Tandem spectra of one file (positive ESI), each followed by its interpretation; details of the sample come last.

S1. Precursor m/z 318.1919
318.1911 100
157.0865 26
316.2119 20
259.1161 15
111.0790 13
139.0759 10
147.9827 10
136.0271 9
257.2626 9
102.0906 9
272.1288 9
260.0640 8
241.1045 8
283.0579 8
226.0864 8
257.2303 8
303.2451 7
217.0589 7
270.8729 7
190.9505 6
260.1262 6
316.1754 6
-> Ion formula probably C15H28NO6+. This scan alone may not settle the call. It comes off at 2.7 min.

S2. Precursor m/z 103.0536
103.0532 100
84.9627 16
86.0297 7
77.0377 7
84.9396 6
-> Ion formula probably C8H7+. It comes off at 1.0 min.

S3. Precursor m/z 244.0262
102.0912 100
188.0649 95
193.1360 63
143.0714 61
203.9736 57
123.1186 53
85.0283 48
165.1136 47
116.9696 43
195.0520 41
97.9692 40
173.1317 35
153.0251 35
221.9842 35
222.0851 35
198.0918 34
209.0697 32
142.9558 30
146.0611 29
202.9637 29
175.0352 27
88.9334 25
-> Neutral losses: C6H10O4 to 97.9692. Low-mass fragments fit 85.0283 C4H5O2+. No formula scored well. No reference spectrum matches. It comes off at 2.3 min.

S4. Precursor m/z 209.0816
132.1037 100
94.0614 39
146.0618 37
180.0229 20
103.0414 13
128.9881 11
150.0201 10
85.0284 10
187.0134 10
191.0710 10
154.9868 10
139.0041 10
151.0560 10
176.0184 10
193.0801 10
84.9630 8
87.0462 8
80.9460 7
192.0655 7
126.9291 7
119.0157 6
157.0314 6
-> Neutral losses: H2O to 191.0710. Low-mass fragments fit 85.0284 C4H5O2+. No formula scored well. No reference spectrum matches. It comes off at 0.6 min.

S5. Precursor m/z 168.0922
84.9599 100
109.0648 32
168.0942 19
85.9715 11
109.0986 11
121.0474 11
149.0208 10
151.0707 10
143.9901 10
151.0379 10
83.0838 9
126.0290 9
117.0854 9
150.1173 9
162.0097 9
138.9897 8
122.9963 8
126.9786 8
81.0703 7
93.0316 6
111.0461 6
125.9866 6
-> No formula scored well. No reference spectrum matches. It comes off at 2.6 min.

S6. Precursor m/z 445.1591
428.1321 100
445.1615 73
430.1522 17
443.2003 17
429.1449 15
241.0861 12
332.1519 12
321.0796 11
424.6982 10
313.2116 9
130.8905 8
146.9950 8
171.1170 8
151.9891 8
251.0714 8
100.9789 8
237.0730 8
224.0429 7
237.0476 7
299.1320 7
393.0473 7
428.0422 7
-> Neutral losses: NH3 to 428.1321. Low-mass fragments fit 171.1170 C13H15+. No formula scored well. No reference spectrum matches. It comes off at 3.0 min.

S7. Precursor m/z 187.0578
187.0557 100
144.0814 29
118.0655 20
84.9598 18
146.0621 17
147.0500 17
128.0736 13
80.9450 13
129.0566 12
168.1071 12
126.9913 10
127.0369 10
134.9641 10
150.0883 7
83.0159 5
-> Neutral losses: C2H4O2 to 127.0369. No formula scored well. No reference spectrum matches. It comes off at 0.3 min.

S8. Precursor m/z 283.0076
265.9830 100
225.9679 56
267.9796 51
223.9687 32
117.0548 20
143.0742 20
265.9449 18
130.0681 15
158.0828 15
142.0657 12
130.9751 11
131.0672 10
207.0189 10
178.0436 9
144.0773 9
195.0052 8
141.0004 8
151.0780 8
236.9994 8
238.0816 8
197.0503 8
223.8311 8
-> Ion formula probably C11H12BrN2O2+. Some main peaks are unassigned, so the spectrum may be mixed. It comes off at 3.0 min.

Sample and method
Species: Homo sapiens
Acquired on: maXis 4G
Preparation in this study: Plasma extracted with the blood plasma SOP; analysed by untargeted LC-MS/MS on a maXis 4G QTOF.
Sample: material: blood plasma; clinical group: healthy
Dataset: Nobel twin study blood plasma
